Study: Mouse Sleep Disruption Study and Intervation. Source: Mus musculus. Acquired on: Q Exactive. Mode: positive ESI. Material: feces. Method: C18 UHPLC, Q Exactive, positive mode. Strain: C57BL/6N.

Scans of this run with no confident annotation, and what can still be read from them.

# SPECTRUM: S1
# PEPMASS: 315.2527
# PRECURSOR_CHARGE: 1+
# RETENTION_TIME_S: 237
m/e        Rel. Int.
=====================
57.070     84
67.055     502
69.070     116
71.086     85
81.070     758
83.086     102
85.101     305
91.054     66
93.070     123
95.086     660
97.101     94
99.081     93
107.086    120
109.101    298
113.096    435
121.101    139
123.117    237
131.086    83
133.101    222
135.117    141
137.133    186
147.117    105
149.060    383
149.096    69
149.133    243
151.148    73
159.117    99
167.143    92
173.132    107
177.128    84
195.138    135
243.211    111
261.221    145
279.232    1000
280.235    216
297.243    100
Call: Mass differences fit H2O to 297.243, 2 H2O to 279.232, 3 H2O to 261.221. Ion C18H35O4+, likely [M+H]+ of C18H34O4; structure open. Estimated probability 0.92.

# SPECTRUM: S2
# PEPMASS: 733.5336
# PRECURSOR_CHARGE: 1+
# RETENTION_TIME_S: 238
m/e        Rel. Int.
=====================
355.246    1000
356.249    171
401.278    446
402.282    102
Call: Candidate ion formulas, none certain: C40H74N2NaO8+ (score 0.09, explains 100%).

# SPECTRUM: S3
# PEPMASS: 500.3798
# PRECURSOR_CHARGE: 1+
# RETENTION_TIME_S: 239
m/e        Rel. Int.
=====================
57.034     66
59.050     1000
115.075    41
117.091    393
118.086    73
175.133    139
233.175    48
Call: Likely PPG (8), CC(O)COC(C)COC(C)COC(C)COC(C)COC(C)COC(C)COC(C)CO (C24H50O9, [M+NH4]+). Class: Organooxygen compounds. Estimated probability 0.72.
Candidates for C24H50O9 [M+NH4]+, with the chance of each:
  PPG (8), CC(O)COC(C)COC(C)COC(C)COC(C)COC(C)COC(C)COC(C)CO, p=72%
  CC(O)COC(C)COC(C)COC(C)COCC(C)OCC(C)OCC(C)OCC(C)O, p=6%
  none of these, p=22%

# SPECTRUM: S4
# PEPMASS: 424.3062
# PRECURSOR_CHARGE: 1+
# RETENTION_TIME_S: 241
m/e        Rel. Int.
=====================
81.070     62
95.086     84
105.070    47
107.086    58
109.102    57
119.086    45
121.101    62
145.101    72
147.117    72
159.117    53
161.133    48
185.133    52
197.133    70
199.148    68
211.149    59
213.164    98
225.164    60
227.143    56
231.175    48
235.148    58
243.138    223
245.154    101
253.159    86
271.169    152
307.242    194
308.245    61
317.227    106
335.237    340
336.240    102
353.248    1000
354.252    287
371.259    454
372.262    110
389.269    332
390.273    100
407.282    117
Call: Mass differences fit NH3 to 407.282, H2O + NH3 to 389.269. [M+NH4]+ of C24H38O5; best candidate, uncertain: 7-Ketodeoxycholic acid, CC(CCC(=O)O)C1CCC2C3C(=O)CC4CC(O)CCC4(C)C3CC(O)C12C. Estimated probability 0.64.
Candidates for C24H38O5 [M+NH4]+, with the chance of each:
  7-Ketodeoxycholic acid, CC(CCC(=O)O)C1CCC2C3C(=O)CC4CC(O)CCC4(C)C3CC(O)C12C, p=64%
  none of these, p=36%

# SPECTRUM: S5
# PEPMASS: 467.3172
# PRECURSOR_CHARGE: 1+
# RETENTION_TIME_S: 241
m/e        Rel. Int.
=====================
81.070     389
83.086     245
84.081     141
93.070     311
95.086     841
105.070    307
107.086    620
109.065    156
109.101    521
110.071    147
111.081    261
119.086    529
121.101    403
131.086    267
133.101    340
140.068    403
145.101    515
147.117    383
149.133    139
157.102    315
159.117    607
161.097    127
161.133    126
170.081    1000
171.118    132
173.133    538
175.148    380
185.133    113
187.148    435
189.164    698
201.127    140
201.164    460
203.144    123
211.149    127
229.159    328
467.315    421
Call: By mass alone: 159.117 C12H15+, 107.086 C8H11+, 95.086 C7H11+.

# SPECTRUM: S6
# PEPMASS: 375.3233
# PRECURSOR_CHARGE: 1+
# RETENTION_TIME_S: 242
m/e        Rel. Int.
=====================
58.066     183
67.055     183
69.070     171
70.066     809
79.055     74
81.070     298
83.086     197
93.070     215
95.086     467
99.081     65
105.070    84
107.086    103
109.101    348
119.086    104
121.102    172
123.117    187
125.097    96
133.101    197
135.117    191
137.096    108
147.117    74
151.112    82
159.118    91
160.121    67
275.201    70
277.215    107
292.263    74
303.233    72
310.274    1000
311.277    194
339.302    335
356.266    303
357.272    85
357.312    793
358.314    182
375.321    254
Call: Mass differences fit H2O to 357.312, 2 H2O to 339.302. Tentative composition C20H43N2O4+. Estimated probability 0.74.

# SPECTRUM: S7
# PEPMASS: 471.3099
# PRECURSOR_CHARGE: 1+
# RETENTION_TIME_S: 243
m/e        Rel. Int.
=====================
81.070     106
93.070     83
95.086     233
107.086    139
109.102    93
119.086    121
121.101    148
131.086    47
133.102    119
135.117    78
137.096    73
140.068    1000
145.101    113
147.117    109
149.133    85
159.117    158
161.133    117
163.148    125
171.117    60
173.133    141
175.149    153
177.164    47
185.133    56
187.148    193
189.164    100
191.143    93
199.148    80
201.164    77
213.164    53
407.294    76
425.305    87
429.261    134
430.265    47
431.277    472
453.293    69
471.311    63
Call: Tentative composition C29H43O5+. A better scan would help confirm this. Estimated probability 0.81.

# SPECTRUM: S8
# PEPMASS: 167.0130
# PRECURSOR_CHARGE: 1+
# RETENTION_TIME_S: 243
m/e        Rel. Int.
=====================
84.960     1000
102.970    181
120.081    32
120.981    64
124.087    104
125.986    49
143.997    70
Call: Probably not a sample metabolite as such: calcium adduct ion, CaC5H7N2O2+. Estimated probability 0.89.

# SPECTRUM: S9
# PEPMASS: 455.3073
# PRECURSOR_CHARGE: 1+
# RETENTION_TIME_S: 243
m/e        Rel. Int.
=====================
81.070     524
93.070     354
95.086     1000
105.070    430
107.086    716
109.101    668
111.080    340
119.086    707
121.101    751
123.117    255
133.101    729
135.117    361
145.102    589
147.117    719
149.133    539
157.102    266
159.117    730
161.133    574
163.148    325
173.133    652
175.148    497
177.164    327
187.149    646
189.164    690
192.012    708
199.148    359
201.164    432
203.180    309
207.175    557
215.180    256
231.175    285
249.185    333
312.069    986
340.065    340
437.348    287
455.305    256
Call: By mass alone: 159.117 C12H15+, 121.101 C9H13+, 95.086 C7H11+.

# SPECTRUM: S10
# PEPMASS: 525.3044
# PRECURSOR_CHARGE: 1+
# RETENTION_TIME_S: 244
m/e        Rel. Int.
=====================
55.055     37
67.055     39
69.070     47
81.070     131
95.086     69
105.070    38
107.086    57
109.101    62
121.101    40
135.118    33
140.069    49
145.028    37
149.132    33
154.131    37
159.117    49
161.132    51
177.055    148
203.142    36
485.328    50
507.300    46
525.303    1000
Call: Tentative composition C26H46NaO9+. A better scan would help confirm this. Estimated probability 0.76.

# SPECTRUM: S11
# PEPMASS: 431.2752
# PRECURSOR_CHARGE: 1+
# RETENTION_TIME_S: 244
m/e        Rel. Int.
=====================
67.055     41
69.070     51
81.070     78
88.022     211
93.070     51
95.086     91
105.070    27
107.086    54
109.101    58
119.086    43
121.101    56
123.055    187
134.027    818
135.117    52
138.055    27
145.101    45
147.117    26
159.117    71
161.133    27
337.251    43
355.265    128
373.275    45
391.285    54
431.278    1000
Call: Tentative composition C24H40NaO5+. A better scan would help confirm this. Some main peaks are unassigned, so the spectrum may be mixed.

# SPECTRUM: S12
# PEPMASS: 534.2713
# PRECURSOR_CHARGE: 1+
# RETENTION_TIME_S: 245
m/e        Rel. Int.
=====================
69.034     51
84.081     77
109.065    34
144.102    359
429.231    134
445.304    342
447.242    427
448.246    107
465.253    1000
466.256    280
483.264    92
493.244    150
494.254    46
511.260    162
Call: By mass alone: 84.081 C5H10N+, 69.034 C4H5O+.

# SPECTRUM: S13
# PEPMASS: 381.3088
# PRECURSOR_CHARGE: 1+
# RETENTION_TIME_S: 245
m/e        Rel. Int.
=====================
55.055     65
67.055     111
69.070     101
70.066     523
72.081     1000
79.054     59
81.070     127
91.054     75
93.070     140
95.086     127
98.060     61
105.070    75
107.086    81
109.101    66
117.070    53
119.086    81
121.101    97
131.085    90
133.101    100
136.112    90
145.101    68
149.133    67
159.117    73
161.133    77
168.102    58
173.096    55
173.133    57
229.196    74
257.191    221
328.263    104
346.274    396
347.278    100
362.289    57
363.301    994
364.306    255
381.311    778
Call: Ion C22H41N2O3+, likely [M+H]+ of C22H40N2O3; structure open. Estimated probability 0.89.
Candidates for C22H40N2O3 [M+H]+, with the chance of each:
  CCCCCC(O)C=CC1CCC(=O)C1CCCCC(=O)NCCCCN (in silico), p=10%
  none of these, p=90%

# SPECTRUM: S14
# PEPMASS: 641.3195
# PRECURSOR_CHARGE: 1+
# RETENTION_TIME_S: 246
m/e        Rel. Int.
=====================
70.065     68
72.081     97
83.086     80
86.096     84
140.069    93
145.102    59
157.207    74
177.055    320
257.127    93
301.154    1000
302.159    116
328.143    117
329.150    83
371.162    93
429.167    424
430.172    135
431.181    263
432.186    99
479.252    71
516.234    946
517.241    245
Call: By mass alone: 86.096 C5H12N+, 83.086 C6H11+, 72.081 C4H10N+.

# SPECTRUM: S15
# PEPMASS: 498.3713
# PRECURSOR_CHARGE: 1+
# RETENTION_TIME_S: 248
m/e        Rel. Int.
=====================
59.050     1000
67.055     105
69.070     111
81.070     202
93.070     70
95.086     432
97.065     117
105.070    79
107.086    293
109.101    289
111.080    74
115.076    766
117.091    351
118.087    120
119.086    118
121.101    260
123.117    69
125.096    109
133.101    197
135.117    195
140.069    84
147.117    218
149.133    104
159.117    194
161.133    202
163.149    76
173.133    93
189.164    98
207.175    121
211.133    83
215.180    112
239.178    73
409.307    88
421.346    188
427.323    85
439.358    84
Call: By mass alone: 117.091 C6H13O2+, 95.086 C7H11+, 59.050 C3H7O+. Candidate ion formulas, none certain: C28H53NO4P+ (score 0.21, explains 100%).
